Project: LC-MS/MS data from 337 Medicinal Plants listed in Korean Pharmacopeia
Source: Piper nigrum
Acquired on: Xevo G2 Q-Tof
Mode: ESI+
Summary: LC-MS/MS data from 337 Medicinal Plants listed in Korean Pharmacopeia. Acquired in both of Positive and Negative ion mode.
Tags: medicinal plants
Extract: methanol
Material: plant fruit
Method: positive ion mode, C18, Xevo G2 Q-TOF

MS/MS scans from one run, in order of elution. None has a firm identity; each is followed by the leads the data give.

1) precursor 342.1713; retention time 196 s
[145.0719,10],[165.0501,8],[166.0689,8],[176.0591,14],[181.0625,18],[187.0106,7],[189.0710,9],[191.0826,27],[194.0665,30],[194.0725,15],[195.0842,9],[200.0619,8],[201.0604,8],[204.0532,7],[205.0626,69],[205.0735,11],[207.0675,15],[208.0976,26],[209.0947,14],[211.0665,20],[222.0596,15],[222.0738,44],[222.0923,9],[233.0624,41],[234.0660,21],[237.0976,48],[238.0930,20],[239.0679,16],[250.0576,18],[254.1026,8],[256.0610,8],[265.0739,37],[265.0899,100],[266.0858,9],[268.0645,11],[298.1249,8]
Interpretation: Ion formula C20H24NO4+; adduct and structure open. Much of the strong signal is not assigned to this ion.

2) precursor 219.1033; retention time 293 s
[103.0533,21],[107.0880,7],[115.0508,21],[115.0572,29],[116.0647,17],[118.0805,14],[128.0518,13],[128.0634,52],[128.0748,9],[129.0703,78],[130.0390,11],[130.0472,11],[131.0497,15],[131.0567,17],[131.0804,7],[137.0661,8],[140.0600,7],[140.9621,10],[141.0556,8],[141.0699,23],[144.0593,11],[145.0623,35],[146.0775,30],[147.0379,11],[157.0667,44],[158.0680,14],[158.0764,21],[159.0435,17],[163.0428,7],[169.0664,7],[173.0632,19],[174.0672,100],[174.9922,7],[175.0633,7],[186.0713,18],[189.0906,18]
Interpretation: Neutral losses: C2H6O to 173.0632. Ion C13H15O3+, likely [M+H]+ of C13H14O3; structure open. Confidence 0.77.

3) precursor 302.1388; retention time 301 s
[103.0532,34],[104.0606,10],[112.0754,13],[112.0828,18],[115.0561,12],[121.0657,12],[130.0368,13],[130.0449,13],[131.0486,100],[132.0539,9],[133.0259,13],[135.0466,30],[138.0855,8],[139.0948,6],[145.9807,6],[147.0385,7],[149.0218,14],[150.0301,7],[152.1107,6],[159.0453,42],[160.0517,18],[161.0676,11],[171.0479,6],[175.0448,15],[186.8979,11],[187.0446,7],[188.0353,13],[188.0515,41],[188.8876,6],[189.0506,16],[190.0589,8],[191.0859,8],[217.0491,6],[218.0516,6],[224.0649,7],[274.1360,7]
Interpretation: Ion C17H20NO4+, likely [M+H]+ of C17H19NO4; structure open. Confidence 0.81.

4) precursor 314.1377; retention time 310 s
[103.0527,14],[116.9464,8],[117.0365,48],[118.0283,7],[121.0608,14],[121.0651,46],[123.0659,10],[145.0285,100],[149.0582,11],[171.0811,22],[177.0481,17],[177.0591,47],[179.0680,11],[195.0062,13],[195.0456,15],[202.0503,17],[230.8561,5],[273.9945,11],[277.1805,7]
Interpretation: [M+H]+ of C18H19NO4; a weak lead is feruloyltyramine, COc1cc(C=CC(=O)NCCc2ccc(O)cc2)ccc1O or something close to it. Confidence 0.65.
Structure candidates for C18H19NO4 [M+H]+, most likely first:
feruloyltyramine, COc1cc(C=CC(=O)NCCc2ccc(O)cc2)ccc1O 0.43
COc1ccc(C=CC(=O)NCCc2ccc(O)cc2)cc1O 0.17
COc1cc(C=CC(=O)NCCc2cccc(O)c2)ccc1O 0.13
none of these 0.27

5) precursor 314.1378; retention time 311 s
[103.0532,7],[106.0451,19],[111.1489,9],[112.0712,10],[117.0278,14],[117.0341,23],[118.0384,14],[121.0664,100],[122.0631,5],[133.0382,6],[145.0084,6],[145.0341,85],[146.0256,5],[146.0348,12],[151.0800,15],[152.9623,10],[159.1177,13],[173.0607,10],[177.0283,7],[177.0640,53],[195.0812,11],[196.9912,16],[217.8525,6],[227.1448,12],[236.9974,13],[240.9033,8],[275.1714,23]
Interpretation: Ion formula C18H20NO4+; adduct and structure open. Much of the strong signal is not assigned to this ion.

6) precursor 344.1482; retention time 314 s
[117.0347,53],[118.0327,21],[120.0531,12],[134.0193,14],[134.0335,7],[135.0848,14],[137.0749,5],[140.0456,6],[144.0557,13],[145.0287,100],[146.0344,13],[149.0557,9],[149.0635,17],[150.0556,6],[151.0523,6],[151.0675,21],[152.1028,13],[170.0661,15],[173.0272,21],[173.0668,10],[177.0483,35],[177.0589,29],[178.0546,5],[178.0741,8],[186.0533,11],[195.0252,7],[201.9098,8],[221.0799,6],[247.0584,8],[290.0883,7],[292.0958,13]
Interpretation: Ion C19H22NO5+, likely [M+H]+ of C19H21NO5; structure open. Confidence 0.87.

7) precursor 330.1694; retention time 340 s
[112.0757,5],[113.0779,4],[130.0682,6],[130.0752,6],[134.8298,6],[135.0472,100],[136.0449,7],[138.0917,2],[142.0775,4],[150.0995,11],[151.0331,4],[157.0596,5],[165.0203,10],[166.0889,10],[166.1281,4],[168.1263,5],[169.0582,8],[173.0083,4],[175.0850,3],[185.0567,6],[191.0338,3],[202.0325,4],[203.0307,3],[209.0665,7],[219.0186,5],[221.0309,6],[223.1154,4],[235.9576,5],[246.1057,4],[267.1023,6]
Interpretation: Main product ions: 166.0889 C9H12NO2+, 165.0203 C8H5O4+. Tentative composition C19H24NO4+. Much of the strong signal is not assigned to this ion.

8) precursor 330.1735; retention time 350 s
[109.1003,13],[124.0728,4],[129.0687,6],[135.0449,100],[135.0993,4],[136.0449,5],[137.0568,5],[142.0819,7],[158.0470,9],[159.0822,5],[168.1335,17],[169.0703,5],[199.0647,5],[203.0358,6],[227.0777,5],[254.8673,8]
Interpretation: Tentative composition C16H28NO4S+. Confidence 0.79.

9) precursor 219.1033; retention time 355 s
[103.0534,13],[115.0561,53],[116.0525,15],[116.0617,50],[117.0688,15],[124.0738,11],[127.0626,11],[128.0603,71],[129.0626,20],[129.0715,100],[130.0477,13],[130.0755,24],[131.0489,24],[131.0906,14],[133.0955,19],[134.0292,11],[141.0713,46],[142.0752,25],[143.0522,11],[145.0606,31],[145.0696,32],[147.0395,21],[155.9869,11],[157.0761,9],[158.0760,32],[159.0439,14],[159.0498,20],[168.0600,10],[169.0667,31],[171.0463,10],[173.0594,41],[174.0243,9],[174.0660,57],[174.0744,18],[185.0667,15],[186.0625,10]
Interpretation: Fragments with one fitting formula: 141.0713 C11H9+, 129.0715 C10H9+, 115.0561 C9H7+. Formula: undetermined. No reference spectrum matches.

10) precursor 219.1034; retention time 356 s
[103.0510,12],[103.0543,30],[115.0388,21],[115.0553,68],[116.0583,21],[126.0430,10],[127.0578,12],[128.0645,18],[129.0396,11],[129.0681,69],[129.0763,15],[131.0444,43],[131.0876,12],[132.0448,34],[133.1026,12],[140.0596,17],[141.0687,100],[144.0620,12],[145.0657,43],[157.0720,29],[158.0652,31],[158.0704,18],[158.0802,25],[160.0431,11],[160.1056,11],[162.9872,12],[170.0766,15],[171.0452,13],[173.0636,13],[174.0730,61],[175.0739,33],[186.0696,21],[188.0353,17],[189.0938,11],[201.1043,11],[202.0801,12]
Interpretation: Neutral losses: CH2O to 189.0938, C2H6O to 173.0636, C3H2O3 to 133.1026. Fragments with one fitting formula: 133.1026 C10H13+, 115.0553 C9H7+. Formula: undetermined. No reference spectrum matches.

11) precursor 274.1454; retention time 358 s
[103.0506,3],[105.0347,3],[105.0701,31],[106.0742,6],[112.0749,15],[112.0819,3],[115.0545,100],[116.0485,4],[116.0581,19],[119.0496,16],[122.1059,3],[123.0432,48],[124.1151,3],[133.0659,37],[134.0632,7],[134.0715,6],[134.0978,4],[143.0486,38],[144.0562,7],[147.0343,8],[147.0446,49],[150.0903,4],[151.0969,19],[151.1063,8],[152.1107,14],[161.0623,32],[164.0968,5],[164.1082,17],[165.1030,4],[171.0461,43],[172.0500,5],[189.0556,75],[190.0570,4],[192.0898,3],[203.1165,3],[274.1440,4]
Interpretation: [M+H]+ of C16H19NO3; a weak lead is O=C(C=CC=Cc1ccc(O)c(O)c1)N1CCCCC1 or something close to it. Confidence 0.51.
Structure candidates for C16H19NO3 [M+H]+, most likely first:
O=C(C=CC=Cc1ccc(O)c(O)c1)N1CCCCC1 0.45
O=C(C=CC=Cc1cccc(O)c1O)N1CCCCC1 (in silico) 0.03
none of these 0.52

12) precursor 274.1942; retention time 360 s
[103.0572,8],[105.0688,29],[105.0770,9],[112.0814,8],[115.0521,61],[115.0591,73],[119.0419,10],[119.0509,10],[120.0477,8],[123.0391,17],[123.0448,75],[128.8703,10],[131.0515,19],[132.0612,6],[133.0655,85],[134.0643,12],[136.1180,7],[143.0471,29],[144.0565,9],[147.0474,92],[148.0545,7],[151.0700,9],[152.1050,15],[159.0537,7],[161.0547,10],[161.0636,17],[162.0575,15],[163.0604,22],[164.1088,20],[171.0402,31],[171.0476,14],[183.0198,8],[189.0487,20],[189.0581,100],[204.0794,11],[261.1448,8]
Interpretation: Formula: undetermined. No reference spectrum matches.

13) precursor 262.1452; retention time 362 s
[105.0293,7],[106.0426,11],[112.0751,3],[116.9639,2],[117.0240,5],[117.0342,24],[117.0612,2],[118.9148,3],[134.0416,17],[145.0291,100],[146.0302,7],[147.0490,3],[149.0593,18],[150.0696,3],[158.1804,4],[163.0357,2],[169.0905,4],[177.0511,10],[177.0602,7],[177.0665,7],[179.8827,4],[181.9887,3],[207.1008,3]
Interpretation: Ranked ion formulas (unconfirmed): C15H20NO3+, score 0.70. The first would be C15H19NO3 as [M+H]+. Assuming C15H20NO3+: peaks explained: 149.0593 C9H9O2+, 145.0291 C9H5O2+, 117.0342 C8H5O+. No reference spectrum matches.

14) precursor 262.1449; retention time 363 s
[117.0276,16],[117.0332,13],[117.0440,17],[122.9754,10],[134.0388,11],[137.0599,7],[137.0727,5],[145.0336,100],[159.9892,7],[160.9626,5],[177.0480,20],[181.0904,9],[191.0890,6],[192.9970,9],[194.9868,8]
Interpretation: Ion formula C15H20NO3+; adduct and structure open. A better scan would help confirm this. Much of the strong signal is not assigned to this ion.

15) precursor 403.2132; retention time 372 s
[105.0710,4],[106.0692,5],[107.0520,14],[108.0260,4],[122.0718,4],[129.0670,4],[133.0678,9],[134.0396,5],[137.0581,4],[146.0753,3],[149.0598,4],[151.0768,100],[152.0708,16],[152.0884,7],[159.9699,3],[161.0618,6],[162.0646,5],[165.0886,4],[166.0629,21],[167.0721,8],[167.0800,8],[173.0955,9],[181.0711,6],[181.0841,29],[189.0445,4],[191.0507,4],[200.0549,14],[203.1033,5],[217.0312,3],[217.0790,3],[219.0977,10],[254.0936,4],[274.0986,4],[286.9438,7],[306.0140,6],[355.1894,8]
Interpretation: Ion C23H31O6+, likely [M+H]+ of C23H30O6; structure open. Confidence 0.82.

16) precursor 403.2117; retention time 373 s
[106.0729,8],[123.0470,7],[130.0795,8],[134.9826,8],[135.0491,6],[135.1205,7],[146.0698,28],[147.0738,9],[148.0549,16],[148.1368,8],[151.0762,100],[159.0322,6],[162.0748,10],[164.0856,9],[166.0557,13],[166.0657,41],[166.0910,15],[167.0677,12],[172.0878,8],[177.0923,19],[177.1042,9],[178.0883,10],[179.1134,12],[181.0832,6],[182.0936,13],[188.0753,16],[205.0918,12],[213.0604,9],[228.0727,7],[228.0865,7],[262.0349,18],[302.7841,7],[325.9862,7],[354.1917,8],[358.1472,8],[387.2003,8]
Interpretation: Tentative composition C23H31O6+. A better scan would help confirm this. Much of the strong signal is not assigned to this ion.
